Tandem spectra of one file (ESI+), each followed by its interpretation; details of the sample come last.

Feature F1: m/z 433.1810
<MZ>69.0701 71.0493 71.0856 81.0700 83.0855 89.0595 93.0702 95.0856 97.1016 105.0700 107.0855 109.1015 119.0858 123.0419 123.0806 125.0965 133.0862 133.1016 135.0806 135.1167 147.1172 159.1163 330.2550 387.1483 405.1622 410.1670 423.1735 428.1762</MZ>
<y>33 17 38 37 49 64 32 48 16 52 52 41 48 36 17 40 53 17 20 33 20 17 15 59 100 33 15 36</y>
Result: Low-mass fragments fit 159.1163 C12H15+, 147.1172 C11H15+, 135.1167 C10H15+, 135.0806 C9H11O+, 133.1016 C10H13+, 133.0862 C6H13O3+, 125.0965 C8H13O+, 123.0806 C8H11O+, 119.0858 C9H11+, 109.1015 C8H13+, 107.0855 C8H11+, 105.0700 C8H9+, 97.1016 C7H13+, 95.0856 C7H11+, 93.0702 C7H9+, 89.0595 C4H9O2+, 83.0855 C6H11+, 81.0700 C6H9+, 71.0856 C5H11+, 71.0493 C4H7O+, 69.0701 C5H9+. Commonly read as 133.0862 (polyethylene glycol unit), 89.0595 (polyethylene glycol unit), though other structures fit. No confident formula. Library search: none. tR 6.4 min.

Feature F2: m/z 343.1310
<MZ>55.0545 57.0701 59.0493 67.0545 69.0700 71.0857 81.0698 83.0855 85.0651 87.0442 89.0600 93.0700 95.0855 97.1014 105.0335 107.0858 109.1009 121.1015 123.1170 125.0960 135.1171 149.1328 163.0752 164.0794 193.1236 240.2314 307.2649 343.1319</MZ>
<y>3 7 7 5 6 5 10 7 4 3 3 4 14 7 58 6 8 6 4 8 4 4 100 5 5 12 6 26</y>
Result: Low-mass fragments fit 125.0960 C8H13O+, 121.1015 C9H13+, 109.1009 C8H13+, 107.0858 C8H11+, 97.1014 C7H13+, 95.0855 C7H11+, 83.0855 C6H11+, 81.0698 C6H9+, 71.0857 C5H11+, 69.0700 C5H9+, 67.0545 C5H7+, 59.0493 C3H7O+, 57.0701 C4H9+. Ranked ion formulas (unconfirmed): C16H24O6P+ (84% of fragment height). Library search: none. tR 6.1 min.

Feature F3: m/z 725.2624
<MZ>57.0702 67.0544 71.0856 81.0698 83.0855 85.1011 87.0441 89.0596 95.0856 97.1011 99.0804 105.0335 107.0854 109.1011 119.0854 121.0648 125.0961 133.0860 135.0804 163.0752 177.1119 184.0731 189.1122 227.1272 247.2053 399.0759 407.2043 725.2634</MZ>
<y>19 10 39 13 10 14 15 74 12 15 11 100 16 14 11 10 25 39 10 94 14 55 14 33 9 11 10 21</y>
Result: Ranked ion formulas (unconfirmed): C38H45O12S+ (100% of fragment height). The first would be C38H44O12S as [M+H]+. If C38H45O12S+: main product ions: 407.2043 C26H31O2S+, 247.2053 C17H27O+, 227.1272 C12H19O4+, 189.1122 C9H17O4+, 177.1119 C8H17O4+, 163.0752 C10H11O2+, 135.0804 C9H11O+, 133.0860 C6H13O3+, 125.0961 C8H13O+, 121.0648 C8H9O+, 119.0854 C9H11+, 109.1011 C8H13+, 107.0854 C8H11+, 105.0335 C7H5O+, 99.0804 C6H11O+, 97.1011 C7H13+, 95.0856 C7H11+, 89.0596 C4H9O2+, 87.0441 C4H7O2+, 85.1011 C6H13+, 83.0855 C6H11+, 81.0698 C6H9+, 71.0856 C5H11+, 67.0544 C5H7+, 57.0702 C4H9+. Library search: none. tR 6.8 min.

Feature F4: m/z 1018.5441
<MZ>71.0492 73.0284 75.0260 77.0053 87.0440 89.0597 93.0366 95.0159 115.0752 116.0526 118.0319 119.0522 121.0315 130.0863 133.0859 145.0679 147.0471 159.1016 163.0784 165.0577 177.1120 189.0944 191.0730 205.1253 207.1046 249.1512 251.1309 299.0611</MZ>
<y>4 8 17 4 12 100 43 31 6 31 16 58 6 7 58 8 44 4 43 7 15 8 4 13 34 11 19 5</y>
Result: Low-mass fragments fit 133.0859 C6H13O3+, 130.0863 C6H12NO2+, 115.0752 C6H11O2+, 89.0597 C4H9O2+, 87.0440 C4H7O2+, 73.0284 C3H5O2+. Commonly read as 133.0859 (polyethylene glycol unit), 89.0597 (polyethylene glycol unit), though other structures fit. No confident formula. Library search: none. tR 7.9 min.

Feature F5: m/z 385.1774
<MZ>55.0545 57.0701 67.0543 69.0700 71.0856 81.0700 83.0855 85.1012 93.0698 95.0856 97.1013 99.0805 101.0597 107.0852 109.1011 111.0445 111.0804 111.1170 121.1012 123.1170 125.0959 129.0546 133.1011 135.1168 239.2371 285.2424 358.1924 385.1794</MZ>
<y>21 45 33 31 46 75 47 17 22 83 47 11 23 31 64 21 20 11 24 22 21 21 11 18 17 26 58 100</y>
<ion>"C4H7+" "C4H9+" "C5H7+" "C5H9+" "C5H11+" "C6H9+" "C6H11+" "C6H13+" "C7H9+" "C7H11+" "C7H13+" "C6H11O+" "C5H9O2+" "C8H11+" "C8H13+" "C6H7O2+" "C7H11O+" "C8H15+" "C9H13+" "C9H15+" "C8H13O+" "C6H9O3+" "C10H13+" "C10H15+" "" "" "" "C21H30KO4+ (precursor)"</ion>
Result: Tentative composition C21H30KO4+. tR 7.5 min.

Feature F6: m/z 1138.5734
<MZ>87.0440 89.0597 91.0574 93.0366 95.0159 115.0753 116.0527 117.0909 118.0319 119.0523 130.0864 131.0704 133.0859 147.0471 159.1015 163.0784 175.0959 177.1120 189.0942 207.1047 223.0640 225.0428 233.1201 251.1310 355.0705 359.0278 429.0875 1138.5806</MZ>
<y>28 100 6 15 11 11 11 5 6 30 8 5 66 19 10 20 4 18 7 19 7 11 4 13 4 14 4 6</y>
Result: Low-mass fragments fit 159.1015 C8H15O3+, 133.0859 C6H13O3+, 131.0704 C6H11O3+, 130.0864 C6H12NO2+, 115.0753 C6H11O2+, 89.0597 C4H9O2+, 87.0440 C4H7O2+. Commonly read as 133.0859 (polyethylene glycol unit), 89.0597 (polyethylene glycol unit), though other structures fit. No confident formula. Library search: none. tR 8.0 min.

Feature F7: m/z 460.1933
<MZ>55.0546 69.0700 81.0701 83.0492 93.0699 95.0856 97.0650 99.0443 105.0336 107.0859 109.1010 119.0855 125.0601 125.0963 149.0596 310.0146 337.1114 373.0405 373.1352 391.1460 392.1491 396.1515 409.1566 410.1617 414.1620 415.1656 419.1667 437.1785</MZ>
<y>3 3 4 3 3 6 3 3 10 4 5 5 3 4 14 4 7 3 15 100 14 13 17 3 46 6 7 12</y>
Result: Low-mass fragments fit 109.1010 C8H13+, 95.0856 C7H11+. No confident formula. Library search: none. tR 6.0 min.

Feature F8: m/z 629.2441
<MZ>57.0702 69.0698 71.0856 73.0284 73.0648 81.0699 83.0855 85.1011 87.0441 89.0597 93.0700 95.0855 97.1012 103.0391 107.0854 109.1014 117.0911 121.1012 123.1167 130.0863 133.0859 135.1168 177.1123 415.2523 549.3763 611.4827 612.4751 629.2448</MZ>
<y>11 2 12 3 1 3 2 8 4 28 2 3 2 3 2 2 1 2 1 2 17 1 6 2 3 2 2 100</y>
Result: Ranked ion formulas (unconfirmed): C29H41O15+ (90% of fragment height). The first would be C29H40O15 as [M+H]+. If C29H41O15+: main product ions: 177.1123 C8H17O4+, 135.1168 C10H15+, 133.0859 C6H13O3+, 123.1167 C9H15+, 121.1012 C9H13+, 117.0911 C6H13O2+, 109.1014 C8H13+, 107.0854 C8H11+, 103.0391 C4H7O3+, 97.1012 C7H13+, 95.0855 C7H11+, 93.0700 C7H9+, 89.0597 C4H9O2+, 87.0441 C4H7O2+, 85.1011 C6H13+, 83.0855 C6H11+, 81.0699 C6H9+, 73.0648 C4H9O+, 73.0284 C3H5O2+, 71.0856 C5H11+, 69.0698 C5H9+, 57.0702 C4H9+. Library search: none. tR 7.5 min.

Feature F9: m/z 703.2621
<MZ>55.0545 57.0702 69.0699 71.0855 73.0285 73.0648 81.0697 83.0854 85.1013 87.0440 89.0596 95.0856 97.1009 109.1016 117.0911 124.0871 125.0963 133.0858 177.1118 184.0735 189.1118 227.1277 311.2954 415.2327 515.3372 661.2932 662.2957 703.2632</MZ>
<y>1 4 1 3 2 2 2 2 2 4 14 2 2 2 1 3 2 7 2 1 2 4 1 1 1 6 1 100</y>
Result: Low-mass fragments fit 133.0858 C6H13O3+, 125.0963 C8H13O+, 124.0871 C6H10N3+, 117.0911 C6H13O2+, 109.1016 C8H13+, 97.1009 C7H13+, 95.0856 C7H11+, 89.0596 C4H9O2+, 87.0440 C4H7O2+, 85.1013 C6H13+, 83.0854 C6H11+, 81.0697 C6H9+, 73.0648 C4H9O+, 73.0285 C3H5O2+, 71.0855 C5H11+, 69.0699 C5H9+, 57.0702 C4H9+, 55.0545 C4H7+. Commonly read as 133.0858 (polyethylene glycol unit), 89.0596 (polyethylene glycol unit), though other structures fit. No confident formula. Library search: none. tR 8.2 min.

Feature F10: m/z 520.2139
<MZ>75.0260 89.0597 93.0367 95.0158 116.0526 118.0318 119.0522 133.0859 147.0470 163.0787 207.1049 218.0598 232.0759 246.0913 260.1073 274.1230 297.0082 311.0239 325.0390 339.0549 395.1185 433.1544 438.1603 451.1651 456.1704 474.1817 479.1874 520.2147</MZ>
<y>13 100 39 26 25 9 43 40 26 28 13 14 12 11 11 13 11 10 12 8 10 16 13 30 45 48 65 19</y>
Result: Low-mass fragments fit 133.0859 C6H13O3+, 89.0597 C4H9O2+. Commonly read as 133.0859 (polyethylene glycol unit), 89.0597 (polyethylene glycol unit), though other structures fit. No confident formula. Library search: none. tR 7.9 min.

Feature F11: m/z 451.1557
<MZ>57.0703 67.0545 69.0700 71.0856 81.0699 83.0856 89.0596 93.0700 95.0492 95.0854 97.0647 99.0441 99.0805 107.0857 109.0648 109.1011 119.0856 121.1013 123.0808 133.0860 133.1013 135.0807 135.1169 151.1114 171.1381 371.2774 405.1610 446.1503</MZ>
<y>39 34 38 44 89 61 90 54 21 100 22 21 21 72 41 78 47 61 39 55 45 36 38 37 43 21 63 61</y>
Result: Low-mass fragments fit 171.1381 C10H19O2+, 151.1114 C10H15O+, 135.1169 C10H15+, 135.0807 C9H11O+, 133.1013 C10H13+, 133.0860 C6H13O3+, 123.0808 C8H11O+, 121.1013 C9H13+, 119.0856 C9H11+, 109.1011 C8H13+, 109.0648 C7H9O+, 107.0857 C8H11+, 99.0805 C6H11O+, 99.0441 C5H7O2+, 97.0647 C6H9O+, 95.0854 C7H11+, 95.0492 C6H7O+, 93.0700 C7H9+, 89.0596 C4H9O2+, 83.0856 C6H11+, 81.0699 C6H9+, 71.0856 C5H11+, 69.0700 C5H9+, 67.0545 C5H7+, 57.0703 C4H9+. Commonly read as 133.0860 (polyethylene glycol unit), 89.0596 (polyethylene glycol unit), though other structures fit. No confident formula. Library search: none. tR 6.4 min.

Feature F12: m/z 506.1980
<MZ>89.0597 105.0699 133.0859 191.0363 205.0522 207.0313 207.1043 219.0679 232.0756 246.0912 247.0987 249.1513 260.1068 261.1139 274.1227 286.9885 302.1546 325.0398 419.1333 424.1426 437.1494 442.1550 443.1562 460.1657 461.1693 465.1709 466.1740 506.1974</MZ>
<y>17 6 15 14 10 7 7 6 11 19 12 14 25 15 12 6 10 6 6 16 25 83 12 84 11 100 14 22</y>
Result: Low-mass fragments fit 133.0859 C6H13O3+, 105.0699 C8H9+, 89.0597 C4H9O2+. Commonly read as 89.0597 (polyethylene glycol unit), though other structures fit. No confident formula. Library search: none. tR 6.7 min.

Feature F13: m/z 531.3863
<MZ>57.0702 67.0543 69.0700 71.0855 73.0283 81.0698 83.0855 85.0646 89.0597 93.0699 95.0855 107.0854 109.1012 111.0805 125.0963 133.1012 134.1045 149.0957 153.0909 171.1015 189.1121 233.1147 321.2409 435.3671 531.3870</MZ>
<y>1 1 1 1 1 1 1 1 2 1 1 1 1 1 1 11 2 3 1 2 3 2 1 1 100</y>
<ion>"C4H9+" "C5H7+" "C5H9+" "C5H11+" "C3H5O2+" "C6H9+" "C6H11+" "C5H9O+" "" "C7H9+" "C7H11+" "C8H11+" "C8H13+" "C7H11O+" "C8H13O+" "C10H13+" "" "C10H13O+" "C9H13O2+" "C9H15O3+" "C9H17O4+" "" "" "C24H51O6+" "C27H56NaO8+ (precursor)"</ion>
Result: C27H56NaO8+; most likely C27H56O8 as [M+Na]+. No structure assigned. Another ion of the same compound would help confirm this. tR 7.7 min.

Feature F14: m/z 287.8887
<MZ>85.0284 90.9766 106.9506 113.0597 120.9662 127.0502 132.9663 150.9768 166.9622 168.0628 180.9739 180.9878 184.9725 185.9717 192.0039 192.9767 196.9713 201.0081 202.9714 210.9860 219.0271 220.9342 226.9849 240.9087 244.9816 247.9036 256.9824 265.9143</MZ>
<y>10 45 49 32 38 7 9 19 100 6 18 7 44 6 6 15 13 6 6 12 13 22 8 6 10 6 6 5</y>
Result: Likely inorganic or metal-containing ion. tR 0.2 min.

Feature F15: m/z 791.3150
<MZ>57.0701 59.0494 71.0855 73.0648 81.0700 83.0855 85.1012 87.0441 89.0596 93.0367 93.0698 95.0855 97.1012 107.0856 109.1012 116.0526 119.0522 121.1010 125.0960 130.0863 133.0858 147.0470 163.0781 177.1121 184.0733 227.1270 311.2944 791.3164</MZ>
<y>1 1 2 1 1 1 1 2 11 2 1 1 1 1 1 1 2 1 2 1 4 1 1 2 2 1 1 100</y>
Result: Low-mass fragments fit 133.0858 C6H13O3+, 130.0863 C6H12NO2+, 125.0960 C8H13O+, 121.1010 C9H13+, 109.1012 C8H13+, 107.0856 C8H11+, 97.1012 C7H13+, 95.0855 C7H11+, 93.0698 C7H9+, 89.0596 C4H9O2+, 87.0441 C4H7O2+, 85.1012 C6H13+, 83.0855 C6H11+, 81.0700 C6H9+, 73.0648 C4H9O+, 71.0855 C5H11+, 59.0494 C3H7O+, 57.0701 C4H9+. Commonly read as 133.0858 (polyethylene glycol unit), 89.0596 (polyethylene glycol unit), though other structures fit. No confident formula. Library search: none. tR 8.2 min.

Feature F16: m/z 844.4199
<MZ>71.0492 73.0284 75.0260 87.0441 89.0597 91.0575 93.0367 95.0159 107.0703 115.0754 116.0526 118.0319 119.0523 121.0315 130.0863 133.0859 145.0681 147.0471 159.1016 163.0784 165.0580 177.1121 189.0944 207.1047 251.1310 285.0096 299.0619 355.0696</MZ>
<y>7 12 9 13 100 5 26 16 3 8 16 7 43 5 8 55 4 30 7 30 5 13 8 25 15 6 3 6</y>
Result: Low-mass fragments fit 159.1016 C8H15O3+, 133.0859 C6H13O3+, 130.0863 C6H12NO2+, 115.0754 C6H11O2+, 89.0597 C4H9O2+, 87.0441 C4H7O2+, 73.0284 C3H5O2+, 71.0492 C4H7O+. Commonly read as 133.0859 (polyethylene glycol unit), 89.0597 (polyethylene glycol unit), though other structures fit. No confident formula. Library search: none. tR 7.4 min.

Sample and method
Source given for the study: built environment
MS platform: Q Exactive
Extract: 50% ethanol
Method: C18 positive ESI Q Exactive Plus
Setting: research building
Material: metal surface swab
Surface location: ancient_lab_1055A_doorhandle
Data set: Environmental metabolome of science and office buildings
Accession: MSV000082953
